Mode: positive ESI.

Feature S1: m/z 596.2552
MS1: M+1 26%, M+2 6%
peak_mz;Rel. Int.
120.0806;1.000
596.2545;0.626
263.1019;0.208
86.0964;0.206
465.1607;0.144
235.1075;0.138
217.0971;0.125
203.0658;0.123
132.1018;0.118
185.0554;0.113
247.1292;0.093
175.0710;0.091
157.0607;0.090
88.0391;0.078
Best ion formula, uncertain: C26H38N5O11+. (p = 0.55). Elutes at 6.3 min. Collision energy 30.
Peak formulas, by exact mass: 596.2545: precursor; 465.1607: C20H25N4O9+; 263.1019: C13H15N2O4+; 247.1292: C10H19N2O5+; 235.1075: C12H15N2O3+; 217.0971: C12H13N2O2+; 203.0658: C7H11N2O5+; 185.0554: C7H9N2O4+; 175.0710: C6H11N2O4+; 157.0607: C6H9N2O3+; 132.1018: C6H14NO2+; 120.0806: C8H10N+; 88.0391: C3H6NO2+; 86.0964: C5H12N+

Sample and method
Acquired on: Thermo Scientific Q Exactive Plus
